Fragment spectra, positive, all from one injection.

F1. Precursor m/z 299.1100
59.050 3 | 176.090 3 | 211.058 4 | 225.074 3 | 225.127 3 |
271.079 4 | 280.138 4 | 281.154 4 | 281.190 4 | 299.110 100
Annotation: Tentative composition C12H20NaO7+. RT = 26.0 min

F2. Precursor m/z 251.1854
59.050 100 C3H7O+ | 117.091 32 C6H13O2+ | 120.057 16 | 149.023 19 | 152.047 8 |
162.099 5 | 163.075 4 | 177.055 6 | 191.070 4 | 233.081 12
Annotation: Tentatively Tetrapropylene glycol, CC(O)COC(C)COC(C)COC(C)CO (C12H26O5, [M+H]+). Class: Organooxygen compounds. RT = 26.1 min.
Ranked candidates for C12H26O5 [M+H]+: Tetrapropylene glycol, CC(O)COC(C)COC(C)COC(C)CO: 0.50; CC(O)COCC(C)OC(C)COCC(C)O: 0.07; 1-[2-[2-(2-hydroxypropoxy)propoxy]propoxy]propan-2-ol, CC(O)COCC(C)OCC(C)OCC(C)O: 0.06; 3-[3-[3-(3-hydroxypropoxy)propoxy]propoxy]propan-1-ol, OCCCOCCCOCCCOCCCO: 0.04; none of these: 0.33

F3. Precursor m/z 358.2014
89.060 36 | 91.055 100 C7H7+ | 115.039 59 C5H7O3+ | 133.050 22 C5H9O4+ | 133.086 23 |
149.023 77 C8H5O3+ | 249.185 19 C16H25O2+ | 250.188 65 | 297.148 18 C19H21O3+ | 341.211 32
Annotation: Tentative composition C21H28NO4+. RT = 26.1 min

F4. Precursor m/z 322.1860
134.081 9 | 149.023 14 C8H5O3+ | 157.050 100 C7H9O4+ | 171.102 11 C9H15O3+ | 179.034 52 |
203.091 44 C9H15O5+ | 217.086 10 | 235.097 11 | 245.081 21 | 263.091 61
Annotation: Ion C14H28NO7+, likely [M+NH4]+ of C14H24O7; structure open. A better scan would help confirm this. RT = 26.1 min.
Ranked candidates for C14H24O7 [M+NH4]+: CCCCOC(=O)CC(O)(CC(=O)OCC)C(=O)OCC: 0.14; triethyl 2-ethoxypropane-1,2,3-tricarboxylate, CCOC(=O)CC(CC(=O)OCC)(OCC)C(=O)OCC: 0.06; diethyl 2-(diethoxymethyl)-3-formylbutanedioate, CCOC(=O)C(C=O)C(C(=O)OCC)C(OCC)OCC: 0.04; none of these: 0.76

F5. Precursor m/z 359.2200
91.055 43 C7H7+ | 149.023 33 C8H5O3+ | 253.158 16 C18H21O+ | 285.185 33 C19H25O2+ | 297.185 21 C20H25O2+ |
299.164 22 C19H23O3+ | 323.200 28 C22H27O2+ | 341.175 36 | 341.211 100 C22H29O3+ | 359.221 34 C22H31O4+ (precursor)
Annotation: Tentative composition C22H31O4+. The call may need more than this one scan. RT = 26.1 min

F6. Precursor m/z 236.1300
88.076 21 C4H10NO+ | 107.049 22 C7H7O+ | 130.086 25 C6H12NO2+ | 142.086 3 | 159.080 2 |
176.107 7 C11H14NO+ | 177.091 3 | 194.118 100 C11H16NO2+ | 195.121 4 | 236.128 12 C13H18NO3+ (precursor)
Annotation: Ion C13H18NO3+, likely [M+H]+ of C13H17NO3; structure open. RT = 26.1 min

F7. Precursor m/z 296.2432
59.050 100 C3H7O+ | 117.091 86 C6H13O2+ | 135.102 7 C6H15O3+ | 149.023 5 | 157.050 6 |
158.053 7 | 175.087 6 | 175.133 24 | 251.185 84 C12H27O5+ | 268.097 6
Annotation: Tentative composition C14H34NO5+. RT = 26.2 min.
Ranked candidates for C14H30O5 [M+NH4]+: CCOCC(C)OCC(C)OCC(C)OCC(C)O: 0.27; 2-[2-[2-(2-ethoxypropoxy)propoxy]propoxy]propan-1-ol, CCOC(C)COC(C)COC(C)COC(C)CO: 0.08; CCOCCCOCCCOCCCOCCCO (in silico): 0.03; none of these: 0.62

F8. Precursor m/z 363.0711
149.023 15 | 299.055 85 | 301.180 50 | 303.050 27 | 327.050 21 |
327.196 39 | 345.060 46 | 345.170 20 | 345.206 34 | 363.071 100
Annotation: Ion formula C17H15O9+; adduct and structure open. RT = 26.2 min

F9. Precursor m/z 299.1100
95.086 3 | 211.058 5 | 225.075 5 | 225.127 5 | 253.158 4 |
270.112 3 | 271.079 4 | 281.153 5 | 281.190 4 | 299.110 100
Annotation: Tentative composition C12H20NaO7+. RT = 26.2 min

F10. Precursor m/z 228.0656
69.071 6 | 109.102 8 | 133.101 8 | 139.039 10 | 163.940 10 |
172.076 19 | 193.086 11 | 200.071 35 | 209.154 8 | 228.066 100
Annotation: Ion C13H10NO3+, likely [M+H]+ of C13H9NO3; structure open. RT = 26.3 min

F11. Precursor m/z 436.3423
57.071 8 C4H9+ | 71.086 16 C5H11+ | 98.985 6 | 113.133 4 | 149.023 100 C8H5O3+ |
157.083 7 | 167.034 31 C8H7O4+ | 313.179 4 | 392.265 7 | 393.268 4
Annotation: Ion C26H46NO4+, likely [M+NH4]+ of C26H42O4; structure open. Class: Benzene and substituted derivatives. RT = 26.3 min.
Ranked candidates for C26H42O4 [M+NH4]+: Dinonyl phthalate, CCCCCCCCCOC(=O)c1ccccc1C(=O)OCCCCCCCCC: 0.11; Octyl decyl phthalate, CCCCCCCCCCOC(=O)c1ccccc1C(=O)OCCCCCCCC: 0.05; 1-O-heptyl 2-O-undecyl benzene-1,2-dicarboxylate, CCCCCCCCCCCOC(=O)c1ccccc1C(=O)OCCCCCCC: 0.04; bis(2-ethylheptyl) benzene-1,2-dicarboxylate, CCCCCC(CC)COC(=O)c1ccccc1C(=O)OCC(CC)CCCCC: 0.03; none of these: 0.77

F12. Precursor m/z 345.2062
225.127 35 C16H17O+ | 239.143 17 C17H19O+ | 267.138 24 C18H19O2+ | 285.098 22 | 285.148 28 C18H21O3+ |
301.180 74 C19H25O3+ | 309.185 24 C21H25O2+ | 313.093 100 | 327.195 64 C21H27O3+ | 345.206 57 C21H29O4+ (precursor)
Annotation: Ion formula C21H29O4+; adduct and structure open. Class: Steroids and steroid derivatives. RT = 26.3 min

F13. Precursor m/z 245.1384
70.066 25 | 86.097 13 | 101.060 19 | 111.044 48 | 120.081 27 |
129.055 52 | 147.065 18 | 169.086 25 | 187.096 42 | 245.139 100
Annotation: Small ions: 120.081 C8H10N+, 111.044 C6H7O2+, 101.060 C5H9O2+, 86.097 C5H12N+, 70.066 C4H8N+. RT = 26.3 min

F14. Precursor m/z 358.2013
89.060 19 | 91.055 100 C7H7+ | 115.039 68 C5H7O3+ | 133.050 28 C5H9O4+ | 149.023 77 C8H5O3+ |
249.185 21 C16H25O2+ | 250.188 66 | 297.148 27 C19H21O3+ | 341.175 17 C21H25O4+ | 341.211 33
Annotation: Tentative composition C21H28NO4+. RT = 26.4 min

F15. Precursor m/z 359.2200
91.055 65 C7H7+ | 149.023 53 C8H5O3+ | 267.174 31 C19H23O+ | 285.185 47 C19H25O2+ | 297.185 39 C20H25O2+ |
313.180 29 C20H25O3+ | 323.200 47 C22H27O2+ | 341.175 39 | 341.211 100 C22H29O3+ | 359.221 49 C22H31O4+ (precursor)
Annotation: Tentative composition C22H31O4+. The call may need more than this one scan. RT = 26.4 min

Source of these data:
Species: Aspergillus nidulans
Mass spectrometer: Q Exactive
Preparation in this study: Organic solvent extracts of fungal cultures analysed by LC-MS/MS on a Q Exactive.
Extract: organic solvent extract
Genotype: wild type
Strain: FGSC A4
Study: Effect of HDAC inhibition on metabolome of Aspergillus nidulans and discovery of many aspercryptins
Keywords: HDAC inhibition, natural products, Secondary Metabolites, aspercryptin, fellutamide
Accession: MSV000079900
